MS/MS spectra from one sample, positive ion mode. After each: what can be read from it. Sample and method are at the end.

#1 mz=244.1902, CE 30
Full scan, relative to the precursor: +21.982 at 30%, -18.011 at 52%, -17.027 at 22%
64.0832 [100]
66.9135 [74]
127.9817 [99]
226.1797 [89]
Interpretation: Ion formula probably C13H26NO3+. Some main peaks are unassigned, so the spectrum may be mixed. Retention 1703 s.

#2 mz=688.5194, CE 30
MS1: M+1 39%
89.0600 [100] <C4H9O2+>
133.0856 [40] <C6H13O3+>
211.8884 [22]
211.9012 [43]
490.2793 [8]
584.8904 [8]
599.2094 [7]
610.5245 [9]
Interpretation: Ion formula probably C34H74NO12+. Estimated probability 0.69. Retention 1703 s.
Possible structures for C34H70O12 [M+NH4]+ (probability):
CCCCCCCCCCCCOCCOCCOCCOCCOCCOCCOCCOCCOCCOCCOCCO, p=0.16
CCCCCCCCCOCCOCCOCCOCCOCCOCCOCCOCCOCCOCCOCCOCCC, p=0.05
CCCCCCCOCCOCCOCCOCCOCCOCCOCCOCCOCCOCCOCCOCCCCC, p=0.04
CCCCCCOCCOCCOCCOCCOCCOCCOCCOCCOCCOCCOCCOCCCCCC, p=0.04
CCCCCCCCOCCOCCOCCOCCOCCOCCOCCOCCOCCOCCOCCOCCCC, p=0.03
not listed, p=0.68

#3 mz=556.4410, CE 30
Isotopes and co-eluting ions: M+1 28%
89.0601 [100] <C4H9O2+>
115.9235 [8]
122.0447 [10]
133.0858 [86] <C6H13O3+>
136.8748 [11]
211.0479 [29]
211.0603 [77]
255.9507 [9]
258.1206 [11]
260.8423 [9]
Interpretation: Likely Octaethylene glycol monododecyl ether, CCCCCCCCCCCCOCCOCCOCCOCCOCCOCCOCCOCCO or a close isomer (C28H58O9, [M+NH4]+). Likely class: Organooxygen compounds. Estimated probability 0.81. Retention 1704 s.
Possible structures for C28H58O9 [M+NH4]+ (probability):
Octaethylene glycol monododecyl ether, CCCCCCCCCCCCOCCOCCOCCOCCOCCOCCOCCOCCO, p=0.81
not listed, p=0.19

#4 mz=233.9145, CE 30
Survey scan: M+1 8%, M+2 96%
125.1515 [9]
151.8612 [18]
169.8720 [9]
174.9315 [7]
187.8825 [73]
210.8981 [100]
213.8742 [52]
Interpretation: Likely inorganic or metal-containing ion. Estimated probability 0.80. Retention 1703 s.

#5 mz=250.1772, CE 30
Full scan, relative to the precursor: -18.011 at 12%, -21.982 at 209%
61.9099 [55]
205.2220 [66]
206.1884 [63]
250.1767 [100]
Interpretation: Composition C13H25NNaO2+; not identified further. Another ion of the same compound would help confirm this. Retention 1702 s.

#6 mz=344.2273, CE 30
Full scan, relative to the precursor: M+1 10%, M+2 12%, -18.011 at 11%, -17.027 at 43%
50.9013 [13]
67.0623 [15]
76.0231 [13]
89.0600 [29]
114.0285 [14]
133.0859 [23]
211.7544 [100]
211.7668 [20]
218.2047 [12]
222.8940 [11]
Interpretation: Ion formula probably C14H34NO8+. Some main peaks are unassigned, so the spectrum may be mixed. Retention 1703 s.

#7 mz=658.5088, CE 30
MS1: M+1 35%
87.0444 [6] <C4H7O2+>
89.0601 [100] <C4H9O2+>
110.1136 [5]
133.0858 [60] <C6H13O3+>
165.9391 [6]
177.1121 [6] <C8H17O4+>
203.0748 [4]
210.0410 [64]
210.0540 [20]
247.8261 [4]
278.8853 [5]
349.7226 [5]
478.7110 [5]
506.9327 [6]
531.7330 [5]
616.8083 [7]
Interpretation: Ion formula probably C33H72NO11+. This spectrum alone may not be enough to confirm it. Estimated probability 0.76. Retention 1704 s.
Possible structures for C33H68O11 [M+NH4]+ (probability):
C13-Alcohol-10-ethoxylate, CCCCCCCCCCCCCOCCOCCOCCOCCOCCOCCOCCOCCOCCOCCO, p=0.16
not listed, p=0.84

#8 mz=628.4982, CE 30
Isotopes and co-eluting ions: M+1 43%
89.0600 [100] <C4H9O2+>
96.9442 [13]
133.0859 [80] <C6H13O3+>
195.1005 [15]
254.2745 [13]
340.3887 [17]
566.2983 [15]
Interpretation: Ion formula probably C32H70NO10+. Estimated probability 0.69. Retention 1705 s.
Possible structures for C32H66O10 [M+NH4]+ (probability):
CCCCCCCCCCCCCCOCCOCCOCCOCCOCCOCCOCCOCCOCCO, p=0.39
CCCCCCCCOCCOCCOCCOCCOCCOCCOCCOCCOCCOCCCCCC, p=0.05
CCCCCCCOCCOCCOCCOCCOCCOCCOCCOCCOCCOCCCCCCC, p=0.05
not listed, p=0.51

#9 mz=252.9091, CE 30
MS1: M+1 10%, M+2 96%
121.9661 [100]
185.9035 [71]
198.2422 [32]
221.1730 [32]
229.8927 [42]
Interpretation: Likely inorganic or metal-containing ion. Estimated probability 0.65. Retention 1705 s.

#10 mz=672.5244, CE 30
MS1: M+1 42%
62.9193 [11]
64.0828 [10]
89.0601 [100] <C4H9O2+>
106.0869 [11]
133.0858 [49] <C6H13O3+>
574.9233 [12]
637.1115 [14]
Interpretation: Ion formula probably C34H74NO11+. Estimated probability 0.69. Retention 1704 s.
Possible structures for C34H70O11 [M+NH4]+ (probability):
CCCCCCCCCCCCCCOCCOCCOCCOCCOCCOCCOCCOCCOCCOCCO, p=0.16
CCCCCCCOCCOCCOCCOCCOCCOCCOCCOCCOCCOCCOCCCCCCC, p=0.06
CCCCCCCCOCCOCCOCCOCCOCCOCCOCCOCCOCCOCCOCCCCCC, p=0.06
not listed, p=0.72

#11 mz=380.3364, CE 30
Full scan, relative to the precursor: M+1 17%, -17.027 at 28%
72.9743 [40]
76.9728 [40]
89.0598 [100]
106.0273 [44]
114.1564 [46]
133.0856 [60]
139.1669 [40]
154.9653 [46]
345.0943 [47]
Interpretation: [M+NH4]+ of C20H42O5; a weak lead is 3,6,9,12-Tetraoxatetracosan-1-ol, CCCCCCCCCCCCOCCOCCOCCOCCO or something close to it. Some main peaks are unassigned, so the spectrum may be mixed. Retention 1706 s.

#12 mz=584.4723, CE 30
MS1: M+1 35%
54.8976 [12]
89.0600 [100] <C4H9O2+>
112.9904 [13]
133.0859 [65] <C6H13O3+>
140.8497 [12]
212.9493 [13]
365.8548 [14]
396.8347 [13]
Interpretation: Ion formula probably C30H66NO9+. Estimated probability 0.69. Retention 1705 s.
Possible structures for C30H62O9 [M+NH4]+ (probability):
CCCCCCCCCCCCCCOCCOCCOCCOCCOCCOCCOCCOCCO, p=0.43
CCCCCCCCOCCOCCOCCOCCOCCOCCOCCOCCOCCCCCC, p=0.03
CCCCCCCOCCOCCOCCOCCOCCOCCOCCOCCOCCCCCCC, p=0.03
not listed, p=0.51

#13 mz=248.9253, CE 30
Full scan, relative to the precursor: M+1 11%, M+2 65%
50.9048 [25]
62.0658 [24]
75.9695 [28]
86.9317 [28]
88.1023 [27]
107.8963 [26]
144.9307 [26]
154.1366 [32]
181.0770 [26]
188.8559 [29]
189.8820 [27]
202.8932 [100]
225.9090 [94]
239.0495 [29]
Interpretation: Likely inorganic or metal-containing ion. Estimated probability 0.65. Retention 1703 s.

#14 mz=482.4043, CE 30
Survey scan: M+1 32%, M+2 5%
84.9720 [5]
89.0600 [100]
121.9483 [6]
133.0857 [74]
149.1555 [6]
177.1118 [12]
192.1259 [5]
195.1227 [5] <C8H19O5+>
225.2629 [6]
283.1735 [8]
411.1948 [7]
459.7534 [5]
Interpretation: Ion C25H56NO7+, likely [M+NH4]+ of C25H52O7; structure open. Likely class: Organooxygen compounds. Estimated probability 0.86. Retention 1706 s.
Possible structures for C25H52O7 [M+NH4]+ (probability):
CCCCCCCCCCCCCOCCOCCOCCOCCOCCOCCO, p=0.27
CCCCCCCCCCCC(C)OCCOCCOCCOCCOCCOCCO (in silico), p=0.08
not listed, p=0.65

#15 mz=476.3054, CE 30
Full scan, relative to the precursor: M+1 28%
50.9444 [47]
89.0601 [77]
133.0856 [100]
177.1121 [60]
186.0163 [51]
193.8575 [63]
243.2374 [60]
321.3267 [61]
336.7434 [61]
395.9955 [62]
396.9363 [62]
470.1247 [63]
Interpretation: Likely decaethylene glycol, OCCOCCOCCOCCOCCOCCOCCOCCOCCOCCO (C20H42O11, [M+NH4]+). Some main peaks are unassigned, so the spectrum may be mixed. Retention 1702 s.

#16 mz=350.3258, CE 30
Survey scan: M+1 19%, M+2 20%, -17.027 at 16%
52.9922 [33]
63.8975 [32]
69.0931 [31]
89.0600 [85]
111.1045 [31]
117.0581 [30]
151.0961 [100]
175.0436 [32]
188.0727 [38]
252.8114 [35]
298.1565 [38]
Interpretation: Ion formula probably C19H44NO4+. Retention 1704 s.

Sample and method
MS platform: Thermo Q Exactive HF-X Orbitrap
This injection: method: reversed phase C30, polarity switching; run type: pooled QC; sec fraction: QC Pool; chromatography: Reversed phase; Thermo Accucore C30 (150 x 2.1 mm, 2.6 µm); material: Blood (plasma)
Study: Lipidomics characterization from plasma VLDL fractions isolated from human PNPLA3 wild type and human PNPLA3(I148M) knock in mice.
Repository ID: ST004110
